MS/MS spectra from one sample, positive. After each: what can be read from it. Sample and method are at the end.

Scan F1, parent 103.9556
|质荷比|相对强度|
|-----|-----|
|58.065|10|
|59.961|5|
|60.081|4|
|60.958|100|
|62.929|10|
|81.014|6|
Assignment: Likely inorganic or metal-containing ion. Retention 10.2 min.

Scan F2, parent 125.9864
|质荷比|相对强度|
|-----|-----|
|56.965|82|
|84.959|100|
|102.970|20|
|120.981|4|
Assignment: Likely calcium adduct ion: CaC3H4NO2+. Retention 10.0 min.

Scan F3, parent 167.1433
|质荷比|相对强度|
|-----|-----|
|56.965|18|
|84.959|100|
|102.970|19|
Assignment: Ion formula probably C11H19O+. This ion alone may not settle the call. Some main peaks are unassigned, so the spectrum may be mixed. Retention 10.1 min.

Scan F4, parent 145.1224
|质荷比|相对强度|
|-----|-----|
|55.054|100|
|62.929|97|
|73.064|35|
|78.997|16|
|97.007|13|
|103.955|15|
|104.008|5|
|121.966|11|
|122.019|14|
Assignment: The ion is C8H17O2+. Some main peaks are unassigned, so the spectrum may be mixed. Retention 9.9 min.

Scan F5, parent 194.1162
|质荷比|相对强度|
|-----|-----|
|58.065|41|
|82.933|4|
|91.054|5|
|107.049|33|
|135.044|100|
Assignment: Likely formula C11H15NO2 ([M+H]+, ion C11H16NO2+). Retention 10.0 min.
Ranked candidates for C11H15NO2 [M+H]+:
- Butyl 4-aminobenzoate, CCCCOC(=O)c1ccc(N)cc1 (0.28)
- pentyl pyridine-4-carboxylate, CCCCCOC(=O)c1ccncc1 (0.05)
- something else (0.67)
Peak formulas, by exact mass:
- 58.065 C3H8N+ (C8H8O2 lost)
- 91.054 C7H7+ (C4H9NO2 lost)
- 107.049 C7H7O+ (C4H9NO lost)
- 135.044 C8H7O2+ (C3H9N lost)

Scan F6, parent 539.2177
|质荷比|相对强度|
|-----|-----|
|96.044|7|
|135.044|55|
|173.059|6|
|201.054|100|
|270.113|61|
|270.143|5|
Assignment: Ion formula probably C32H31N2O6+. Retention 9.9 min.
Peak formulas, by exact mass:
- 96.044 C5H6NO+
- 135.044 C8H7O2+
- 173.059 C11H9O2+
- 201.054 C12H9O3+
- 270.113 C19H14N2+•

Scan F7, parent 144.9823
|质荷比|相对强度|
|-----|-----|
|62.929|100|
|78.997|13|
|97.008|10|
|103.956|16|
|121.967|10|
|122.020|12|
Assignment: Likely inorganic or metal-containing ion. Retention 10.2 min.

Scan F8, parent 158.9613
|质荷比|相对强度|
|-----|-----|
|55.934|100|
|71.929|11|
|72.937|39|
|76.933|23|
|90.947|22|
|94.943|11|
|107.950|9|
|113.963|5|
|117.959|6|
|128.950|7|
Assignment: Likely inorganic or metal-containing ion. Retention 10.1 min.

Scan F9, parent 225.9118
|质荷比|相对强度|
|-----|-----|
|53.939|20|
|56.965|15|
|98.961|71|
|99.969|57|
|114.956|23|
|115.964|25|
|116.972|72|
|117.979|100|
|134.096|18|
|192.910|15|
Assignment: Likely inorganic or metal-containing ion. Retention 10.4 min.

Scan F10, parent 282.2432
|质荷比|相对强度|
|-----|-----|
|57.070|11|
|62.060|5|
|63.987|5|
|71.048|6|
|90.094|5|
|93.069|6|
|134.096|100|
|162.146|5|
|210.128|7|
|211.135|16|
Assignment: Ion formula probably C17H32NO2+. Retention 10.1 min.
Peak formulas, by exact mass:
- 57.070 C4H9+
- 62.060 C2H8NO+
- 71.048 C4H7O+
- 93.069 C7H9+ (C10H23NO2 lost)
- 134.096 C9H12N+ (C8H20O2 lost)

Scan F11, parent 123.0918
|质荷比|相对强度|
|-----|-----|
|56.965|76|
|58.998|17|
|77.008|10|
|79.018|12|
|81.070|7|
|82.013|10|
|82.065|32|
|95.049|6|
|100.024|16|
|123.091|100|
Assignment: Low-mass fragments fit 82.065 C5H8N+, 81.070 C6H9+. Retention 10.3 min.

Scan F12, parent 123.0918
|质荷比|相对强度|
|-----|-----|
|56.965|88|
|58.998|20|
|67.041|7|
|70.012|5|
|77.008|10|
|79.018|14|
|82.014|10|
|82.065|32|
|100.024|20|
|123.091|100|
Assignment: Low-mass fragments fit 82.065 C5H8N+. Retention 9.9 min.

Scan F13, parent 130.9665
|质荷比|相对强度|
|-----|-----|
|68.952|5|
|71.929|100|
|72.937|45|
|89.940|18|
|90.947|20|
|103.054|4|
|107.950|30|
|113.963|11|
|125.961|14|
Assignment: Likely inorganic or metal-containing ion. Retention 10.4 min.

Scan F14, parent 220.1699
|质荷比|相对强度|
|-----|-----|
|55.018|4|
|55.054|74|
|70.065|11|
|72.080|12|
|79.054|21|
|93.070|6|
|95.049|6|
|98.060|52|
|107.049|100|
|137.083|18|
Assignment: Tentatively the lipid FA 10:3 amide of pyrrolidine (C14H21NO, [M+H]+). Retention 10.3 min.
Peak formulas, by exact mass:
- 55.018 C3H3O+ (C11H19N lost)
- 55.054 C4H7+ (C10H15NO lost)
- 70.065 C4H8N+ (C10H14O lost)
- 72.080 C4H10N+ (C10H12O lost)
- 79.054 C6H7+ (C8H15NO lost)
- 93.070 C7H9+ (C7H13NO lost)
- 95.049 C6H7O+ (C8H15N lost)
- 98.060 C5H8NO+ (C9H14 lost)
- 107.049 C7H7O+ (C7H15N lost)
- 137.083 C8H11NO+•

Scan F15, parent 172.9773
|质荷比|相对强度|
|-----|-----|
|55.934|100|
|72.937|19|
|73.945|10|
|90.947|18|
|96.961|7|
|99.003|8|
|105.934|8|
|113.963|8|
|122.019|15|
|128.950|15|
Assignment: Likely inorganic or metal-containing ion. Retention 10.2 min.

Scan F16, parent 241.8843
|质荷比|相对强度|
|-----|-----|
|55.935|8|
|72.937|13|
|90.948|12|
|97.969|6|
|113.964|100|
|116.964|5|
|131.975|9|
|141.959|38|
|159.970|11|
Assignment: Likely inorganic or metal-containing ion. Retention 10.3 min.

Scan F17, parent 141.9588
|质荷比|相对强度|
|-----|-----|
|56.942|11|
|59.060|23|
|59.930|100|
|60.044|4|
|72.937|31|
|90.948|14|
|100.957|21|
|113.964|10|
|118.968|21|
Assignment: Likely inorganic or metal-containing ion. Retention 10.3 min.

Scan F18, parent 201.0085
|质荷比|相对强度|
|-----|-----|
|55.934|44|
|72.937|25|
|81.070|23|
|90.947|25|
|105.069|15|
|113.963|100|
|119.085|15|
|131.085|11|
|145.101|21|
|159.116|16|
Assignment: Likely iron adduct ion: FeC6H11NO3+. Retention 10.1 min.

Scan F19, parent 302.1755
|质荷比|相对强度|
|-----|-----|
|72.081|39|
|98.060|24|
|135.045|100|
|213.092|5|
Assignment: Likely formula C18H23NO3 ([M+H]+, ion C18H24NO3+). A better scan would help confirm this. Retention 9.9 min.
Ranked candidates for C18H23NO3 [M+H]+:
- N-isobutyl-7-(3,4-methylenedioxyphenyl)-hepta-2,4-dienamide, CC(C)CNC(=O)C=CC=CCCc1ccc2c(c1)OCO2 (0.45)
- something else (0.55)
Peak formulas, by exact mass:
- 72.081 C4H10N+
- 98.060 C5H8NO+
- 135.045 C8H7O2+ (C10H17NO lost)

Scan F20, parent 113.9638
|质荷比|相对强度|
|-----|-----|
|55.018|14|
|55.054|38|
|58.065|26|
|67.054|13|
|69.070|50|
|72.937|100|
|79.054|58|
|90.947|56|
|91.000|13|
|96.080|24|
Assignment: Likely iron adduct ion: FeC2H4NO+. A better scan would help confirm this. Retention 10.3 min.

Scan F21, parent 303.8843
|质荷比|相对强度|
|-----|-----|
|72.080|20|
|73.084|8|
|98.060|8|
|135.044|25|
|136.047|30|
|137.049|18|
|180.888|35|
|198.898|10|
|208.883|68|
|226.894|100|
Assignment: Likely inorganic or metal-containing ion. A better scan would help confirm this. Retention 9.9 min.

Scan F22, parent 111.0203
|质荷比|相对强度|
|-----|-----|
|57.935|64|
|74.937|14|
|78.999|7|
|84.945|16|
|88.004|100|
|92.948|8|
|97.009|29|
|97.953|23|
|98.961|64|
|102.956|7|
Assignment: Likely inorganic or metal-containing ion. Retention 10.5 min.

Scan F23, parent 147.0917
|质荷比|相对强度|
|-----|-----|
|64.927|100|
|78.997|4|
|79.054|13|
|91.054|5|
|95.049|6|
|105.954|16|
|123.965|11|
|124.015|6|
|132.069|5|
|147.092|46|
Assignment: The ion is C9H11N2+. A better scan would help confirm this. Some main peaks are unassigned, so the spectrum may be mixed. Retention 10.0 min.

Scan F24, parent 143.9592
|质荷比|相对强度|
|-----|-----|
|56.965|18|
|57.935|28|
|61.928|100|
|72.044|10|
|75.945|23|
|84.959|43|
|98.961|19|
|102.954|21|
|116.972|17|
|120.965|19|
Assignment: Likely inorganic or metal-containing ion. Retention 10.3 min.

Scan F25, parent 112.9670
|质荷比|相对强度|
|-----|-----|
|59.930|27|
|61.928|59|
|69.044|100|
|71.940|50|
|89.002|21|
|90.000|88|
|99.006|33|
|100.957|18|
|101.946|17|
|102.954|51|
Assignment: Likely inorganic or metal-containing ion. Retention 10.0 min.

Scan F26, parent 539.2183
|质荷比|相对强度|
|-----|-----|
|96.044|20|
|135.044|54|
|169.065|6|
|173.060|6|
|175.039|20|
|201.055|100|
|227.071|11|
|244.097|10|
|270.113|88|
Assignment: Ion formula probably C32H31N2O6+. Retention 10.5 min.
Peak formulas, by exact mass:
- 96.044 C5H6NO+
- 135.044 C8H7O2+
- 169.065 C12H9O+
- 173.060 C11H9O2+
- 175.039 C10H7O3+
- 201.055 C12H9O3+
- 227.071 C14H11O3+
- 244.097 C14H14NO3+
- 270.113 C16H16NO3+

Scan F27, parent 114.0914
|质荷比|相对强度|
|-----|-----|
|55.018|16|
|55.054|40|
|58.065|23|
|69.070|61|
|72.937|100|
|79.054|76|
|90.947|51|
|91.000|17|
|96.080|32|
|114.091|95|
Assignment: Likely formula C6H11NO ([M+H]+, ion C6H12NO+). Retention 10.4 min.
Ranked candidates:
- Caprolactam, OC1=NCCCCC1 as [M+H]+ (0.12)
- Aminocaproic acid, NCCCCCC(=O)O as [M+H-H2O]+ (0.04)
- Leucine, CC(C)CC(N)C(=O)O as [M+H-H2O]+ (0.04)
- 3-iminohexan-2-one, CCCC(=N)C(C)=O as [M+H]+ (0.03)
- something else (0.77)
Peak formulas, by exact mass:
- 55.018 C3H3O+ (C3H9N lost)
- 55.054 C4H7+ (C2H5NO lost)
- 58.065 C3H8N+ (C3H4O lost)
- 69.070 C5H9+ (CH3NO lost)
- 79.054 C6H7+ (H2O + NH3 lost)
- 96.080 C6H10N+ (H2O lost)
- 114.091 precursor

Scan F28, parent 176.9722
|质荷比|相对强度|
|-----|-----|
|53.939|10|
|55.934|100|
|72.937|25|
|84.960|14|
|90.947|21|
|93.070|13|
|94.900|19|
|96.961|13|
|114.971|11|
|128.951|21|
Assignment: Likely inorganic or metal-containing ion. Retention 10.2 min.

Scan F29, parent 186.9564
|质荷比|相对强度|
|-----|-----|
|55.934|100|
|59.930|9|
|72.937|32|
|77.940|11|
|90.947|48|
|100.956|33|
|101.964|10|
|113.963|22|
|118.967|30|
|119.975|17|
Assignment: Likely inorganic or metal-containing ion. Retention 10.2 min.

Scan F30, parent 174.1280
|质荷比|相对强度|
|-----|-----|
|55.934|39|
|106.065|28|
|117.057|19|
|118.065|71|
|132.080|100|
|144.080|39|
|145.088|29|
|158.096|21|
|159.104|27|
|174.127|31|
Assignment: Likely formula C12H15N ([M+H]+, ion C12H16N+). Retention 10.4 min.
Ranked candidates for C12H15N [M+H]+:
- 2,2,4-Trimethyl-1,2-dihydroquinoline, CC1=CC(C)(C)Nc2ccccc21 (0.46)
- 2,2,3-trimethyl-1H-quinoline, CC1=Cc2ccccc2NC1(C)C (0.06)
- something else (0.48)
Peak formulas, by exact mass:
- 106.065 C7H8N+ (C5H8 lost)
- 117.057 C8H7N+•
- 118.065 C8H8N+ (C4H8 lost)
- 132.080 C9H10N+ (C3H6 lost)
- 144.080 C10H10N+ (C2H6 lost)
- 145.088 C10H11N+•
- 158.096 C11H12N+ (CH4 lost)
- 159.104 C11H13N+•
- 174.127 precursor

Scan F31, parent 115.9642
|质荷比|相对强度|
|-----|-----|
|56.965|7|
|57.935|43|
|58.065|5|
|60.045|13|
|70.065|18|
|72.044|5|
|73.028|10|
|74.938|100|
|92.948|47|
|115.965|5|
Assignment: Likely nickel adduct ion: NiC2H4NO+. Retention 10.3 min.

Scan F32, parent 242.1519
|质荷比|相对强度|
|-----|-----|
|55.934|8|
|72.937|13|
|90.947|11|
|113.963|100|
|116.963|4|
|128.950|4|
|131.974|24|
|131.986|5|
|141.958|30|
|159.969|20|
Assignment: The ion is C14H21NNaO+. This ion alone may not settle the call. Some main peaks are unassigned, so the spectrum may be mixed. Retention 10.3 min.

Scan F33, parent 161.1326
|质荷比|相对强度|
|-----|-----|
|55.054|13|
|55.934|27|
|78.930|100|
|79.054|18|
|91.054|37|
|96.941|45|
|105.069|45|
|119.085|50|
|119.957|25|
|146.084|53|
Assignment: Ion formula probably C12H17+. Some main peaks are unassigned, so the spectrum may be mixed. Retention 10.1 min.

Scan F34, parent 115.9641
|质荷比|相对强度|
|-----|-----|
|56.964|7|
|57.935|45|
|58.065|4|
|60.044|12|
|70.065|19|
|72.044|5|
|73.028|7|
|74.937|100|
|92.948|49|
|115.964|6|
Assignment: Likely nickel adduct ion: NiC2H4NO+. Retention 9.9 min.

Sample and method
Organism or sample type: Piper arboreum
Sample metadata: method: Orbitrap ID-X, LC-MS/MS
Study: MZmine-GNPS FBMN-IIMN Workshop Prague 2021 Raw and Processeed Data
